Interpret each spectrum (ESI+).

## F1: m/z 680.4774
mz=677.4683 int=9
mz=665.4727 int=13
mz=665.4336 int=9
mz=664.4481 int=52 [C41H63NO4P+]
mz=663.4602 int=100
mz=663.2623 int=7
mz=636.0423 int=8
mz=619.4998 int=7
mz=608.3963 int=21
mz=607.3938 int=73 [C38H56O4P+]
mz=599.9586 int=6
mz=553.3339 int=10
mz=552.3424 int=20
mz=551.3237 int=61 [C34H48O4P+]
mz=509.2200 int=7
mz=497.2808 int=12 [C30H42O4P+]
mz=496.2704 int=21
mz=495.2670 int=99 [C30H40O4P+]
mz=440.2149 int=12
mz=439.2032 int=76 [C26H32O4P+]
mz=387.2948 int=6
mz=384.1511 int=28 [C22H25O4P+•]
mz=383.1440 int=41
mz=363.1988 int=8
mz=328.0797 int=8
mz=327.0759 int=45 [C18H16O4P+]
mz=311.1154 int=7
mz=307.1088 int=9 [C16H20O4P+]
mz=264.0349 int=7
mz=260.0606 int=12
mz=251.0489 int=14
mz=181.0810 int=7
mz=151.0816 int=9
mz=143.0953 int=7
mz=115.0753 int=8
mz=99.0451 int=9
ID: Composition C42H67NO4P+; not identified further. Retention time: 9.9 min.

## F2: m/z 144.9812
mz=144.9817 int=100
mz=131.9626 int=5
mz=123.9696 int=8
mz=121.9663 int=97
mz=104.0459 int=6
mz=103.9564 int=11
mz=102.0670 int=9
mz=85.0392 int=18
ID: Ion formula probably C2H7ClO3P+. This scan alone may not settle the call. Much of the strong signal is not assigned to this ion. Retention time: 9.9 min.

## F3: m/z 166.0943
mz=166.0962 int=100 [C6H13N3NaO+ precursor]
mz=125.0798 int=15
mz=124.0865 int=19 [C6H10N3+]
mz=123.0558 int=4
mz=87.0269 int=1
mz=81.0434 int=3
mz=80.9470 int=2
ID: Ion formula probably C6H13N3NaO+. This scan alone may not settle the call. Retention time: 9.9 min.

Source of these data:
Organism: Homo sapiens
Instrument: maXis
Study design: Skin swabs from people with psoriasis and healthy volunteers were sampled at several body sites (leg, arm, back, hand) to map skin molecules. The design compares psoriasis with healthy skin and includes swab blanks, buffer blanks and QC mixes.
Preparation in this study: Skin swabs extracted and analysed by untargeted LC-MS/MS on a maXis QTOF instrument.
Clinical group: psoriasis
Material: skin swab
Project: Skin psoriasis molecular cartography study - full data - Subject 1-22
